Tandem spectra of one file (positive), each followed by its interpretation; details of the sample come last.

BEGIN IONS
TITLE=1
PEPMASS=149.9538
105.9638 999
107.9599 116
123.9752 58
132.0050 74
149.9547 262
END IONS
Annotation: Reads as inorganic or metal-containing ion. Confidence 0.80. tR 3.7 min.

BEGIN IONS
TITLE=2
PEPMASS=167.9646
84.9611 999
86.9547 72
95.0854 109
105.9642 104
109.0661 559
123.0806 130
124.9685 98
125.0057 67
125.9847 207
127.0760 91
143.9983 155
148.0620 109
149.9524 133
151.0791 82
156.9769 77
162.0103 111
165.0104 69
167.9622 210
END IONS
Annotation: Unassigned. tR 3.6 min.

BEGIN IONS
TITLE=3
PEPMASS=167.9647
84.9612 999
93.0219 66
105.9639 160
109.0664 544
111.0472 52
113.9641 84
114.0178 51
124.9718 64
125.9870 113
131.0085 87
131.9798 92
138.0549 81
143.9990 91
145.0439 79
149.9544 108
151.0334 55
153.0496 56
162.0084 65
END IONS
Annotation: Reads as inorganic or metal-containing ion. A better scan would help confirm this. Confidence 0.78. tR 3.8 min.

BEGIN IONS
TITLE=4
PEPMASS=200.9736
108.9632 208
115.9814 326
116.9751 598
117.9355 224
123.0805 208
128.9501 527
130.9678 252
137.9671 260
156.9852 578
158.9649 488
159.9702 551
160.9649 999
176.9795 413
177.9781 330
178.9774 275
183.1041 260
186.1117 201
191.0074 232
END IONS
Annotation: Reads as inorganic or metal-containing ion. Confidence 0.65. tR 3.7 min.

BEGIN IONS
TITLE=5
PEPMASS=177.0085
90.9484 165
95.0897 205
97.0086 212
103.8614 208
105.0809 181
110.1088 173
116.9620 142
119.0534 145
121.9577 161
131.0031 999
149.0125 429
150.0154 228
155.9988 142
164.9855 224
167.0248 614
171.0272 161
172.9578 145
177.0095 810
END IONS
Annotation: Neutral losses: CH2O2 to 131.0031. tR 3.8 min.

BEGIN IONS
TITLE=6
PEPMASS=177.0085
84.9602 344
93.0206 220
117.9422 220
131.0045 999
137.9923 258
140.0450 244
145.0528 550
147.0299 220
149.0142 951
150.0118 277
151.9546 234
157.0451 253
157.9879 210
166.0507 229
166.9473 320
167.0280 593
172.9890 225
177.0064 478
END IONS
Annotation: Neutral losses: CO to 149.0142, CH2O2 to 131.0045. tR 3.8 min.

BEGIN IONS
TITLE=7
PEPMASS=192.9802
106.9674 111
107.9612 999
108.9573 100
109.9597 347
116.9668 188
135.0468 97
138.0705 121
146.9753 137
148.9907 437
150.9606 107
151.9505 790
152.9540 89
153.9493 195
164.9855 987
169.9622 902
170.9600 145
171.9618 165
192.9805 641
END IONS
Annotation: Reads as inorganic or metal-containing ion. Confidence 0.80. tR 3.8 min.

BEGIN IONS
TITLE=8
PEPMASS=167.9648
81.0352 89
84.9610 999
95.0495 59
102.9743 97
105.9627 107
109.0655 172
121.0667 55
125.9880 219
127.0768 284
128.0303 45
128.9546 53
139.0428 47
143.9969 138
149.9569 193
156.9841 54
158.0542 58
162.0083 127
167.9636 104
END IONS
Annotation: No confident match or formula. tR 3.7 min.

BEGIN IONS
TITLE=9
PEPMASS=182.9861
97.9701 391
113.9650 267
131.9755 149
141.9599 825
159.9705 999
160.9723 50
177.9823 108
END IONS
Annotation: Reads as inorganic or metal-containing ion. Confidence 0.80. tR 3.8 min.

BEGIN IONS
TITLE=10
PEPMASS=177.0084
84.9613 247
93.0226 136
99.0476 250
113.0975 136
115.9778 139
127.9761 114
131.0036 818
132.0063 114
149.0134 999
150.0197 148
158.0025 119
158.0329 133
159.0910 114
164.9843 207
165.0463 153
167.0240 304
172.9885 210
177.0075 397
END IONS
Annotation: Neutral losses: CH2O2 to 131.0036. tR 3.7 min.

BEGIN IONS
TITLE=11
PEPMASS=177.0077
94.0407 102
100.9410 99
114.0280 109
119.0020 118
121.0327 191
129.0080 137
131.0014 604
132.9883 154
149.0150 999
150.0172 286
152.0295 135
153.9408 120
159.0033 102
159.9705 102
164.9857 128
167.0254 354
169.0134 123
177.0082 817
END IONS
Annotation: Neutral losses: CO to 149.0150. tR 3.7 min.

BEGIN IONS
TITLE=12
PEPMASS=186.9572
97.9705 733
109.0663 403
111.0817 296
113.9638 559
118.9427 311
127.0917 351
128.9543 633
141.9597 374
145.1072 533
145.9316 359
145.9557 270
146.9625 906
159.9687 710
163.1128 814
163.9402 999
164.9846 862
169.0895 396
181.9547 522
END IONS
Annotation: Unassigned. tR 3.8 min.

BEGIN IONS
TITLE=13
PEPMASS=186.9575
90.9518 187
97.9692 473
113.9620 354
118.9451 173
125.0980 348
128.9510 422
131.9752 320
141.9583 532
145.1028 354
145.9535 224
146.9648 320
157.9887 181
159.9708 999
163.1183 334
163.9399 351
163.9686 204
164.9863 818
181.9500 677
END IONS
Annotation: Reads as inorganic or metal-containing ion. Confidence 0.65. tR 3.7 min.

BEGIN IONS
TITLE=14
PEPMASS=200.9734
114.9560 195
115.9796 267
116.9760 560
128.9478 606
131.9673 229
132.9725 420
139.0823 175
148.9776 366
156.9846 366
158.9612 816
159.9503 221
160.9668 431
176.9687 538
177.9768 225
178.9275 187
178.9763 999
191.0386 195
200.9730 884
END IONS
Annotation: Reads as inorganic or metal-containing ion. Confidence 0.65. tR 3.7 min.

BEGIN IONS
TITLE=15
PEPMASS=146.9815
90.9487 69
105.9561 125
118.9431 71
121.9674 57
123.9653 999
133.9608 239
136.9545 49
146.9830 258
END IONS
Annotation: Reads as inorganic or metal-containing ion. Confidence 0.80. tR 3.7 min.

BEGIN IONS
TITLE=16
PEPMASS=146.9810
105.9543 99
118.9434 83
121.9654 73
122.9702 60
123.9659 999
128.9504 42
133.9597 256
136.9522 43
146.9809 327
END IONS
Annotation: Reads as inorganic or metal-containing ion. Confidence 0.80. tR 3.8 min.

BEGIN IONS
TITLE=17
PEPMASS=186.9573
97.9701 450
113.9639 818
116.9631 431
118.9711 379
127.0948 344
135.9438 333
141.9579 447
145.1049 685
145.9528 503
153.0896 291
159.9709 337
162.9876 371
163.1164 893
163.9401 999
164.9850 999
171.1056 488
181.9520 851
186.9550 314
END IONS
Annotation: Reads as inorganic or metal-containing ion. Confidence 0.65. tR 3.7 min.

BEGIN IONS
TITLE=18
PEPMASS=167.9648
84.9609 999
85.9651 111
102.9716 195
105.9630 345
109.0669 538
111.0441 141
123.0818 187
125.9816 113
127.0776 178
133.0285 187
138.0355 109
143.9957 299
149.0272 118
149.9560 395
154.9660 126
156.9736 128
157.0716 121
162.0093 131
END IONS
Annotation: Neutral losses: H2O to 149.9560. tR 3.8 min.

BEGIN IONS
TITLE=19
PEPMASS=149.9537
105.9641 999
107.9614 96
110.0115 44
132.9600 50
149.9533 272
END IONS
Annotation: Reads as inorganic or metal-containing ion. Confidence 0.80. tR 3.7 min.

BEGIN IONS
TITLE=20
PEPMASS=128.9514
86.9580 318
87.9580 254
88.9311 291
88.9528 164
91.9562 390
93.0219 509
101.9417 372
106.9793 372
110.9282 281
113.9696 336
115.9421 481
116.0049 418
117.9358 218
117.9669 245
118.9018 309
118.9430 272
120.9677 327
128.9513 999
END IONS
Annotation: Reads as inorganic or metal-containing ion. Confidence 0.65. tR 3.7 min.

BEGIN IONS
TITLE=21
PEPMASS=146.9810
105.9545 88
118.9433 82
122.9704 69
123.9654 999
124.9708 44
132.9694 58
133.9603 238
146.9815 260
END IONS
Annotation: Reads as inorganic or metal-containing ion. Confidence 0.80. tR 3.8 min.

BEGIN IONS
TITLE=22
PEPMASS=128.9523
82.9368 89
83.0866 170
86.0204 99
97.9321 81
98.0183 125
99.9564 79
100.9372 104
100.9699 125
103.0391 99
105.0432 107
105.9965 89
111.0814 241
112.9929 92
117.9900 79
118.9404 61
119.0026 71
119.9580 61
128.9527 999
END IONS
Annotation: No confident match or formula. tR 3.6 min.

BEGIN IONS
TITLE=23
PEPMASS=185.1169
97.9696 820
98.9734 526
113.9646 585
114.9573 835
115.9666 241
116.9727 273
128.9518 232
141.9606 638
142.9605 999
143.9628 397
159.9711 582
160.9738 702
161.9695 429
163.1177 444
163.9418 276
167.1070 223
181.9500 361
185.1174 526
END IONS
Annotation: Tentative composition C10H17O3+. This spectrum alone may not be enough to confirm it. Much of the strong signal is not assigned to this ion. tR 3.7 min.

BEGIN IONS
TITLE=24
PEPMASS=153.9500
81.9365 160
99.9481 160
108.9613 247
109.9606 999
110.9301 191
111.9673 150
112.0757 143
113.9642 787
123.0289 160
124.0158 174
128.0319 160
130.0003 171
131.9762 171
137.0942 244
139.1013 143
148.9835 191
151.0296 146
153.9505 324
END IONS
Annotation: Neutral losses: CO2 to 109.9606. tR 3.8 min.

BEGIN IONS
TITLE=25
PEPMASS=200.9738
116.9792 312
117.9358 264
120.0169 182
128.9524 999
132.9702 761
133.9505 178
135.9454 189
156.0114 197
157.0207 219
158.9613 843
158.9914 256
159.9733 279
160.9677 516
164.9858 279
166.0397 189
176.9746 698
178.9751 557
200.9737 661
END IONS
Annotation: Reads as inorganic or metal-containing ion. Confidence 0.65. tR 3.7 min.

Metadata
Mass spectrometer: maXis 4G
Run type: blank
Study: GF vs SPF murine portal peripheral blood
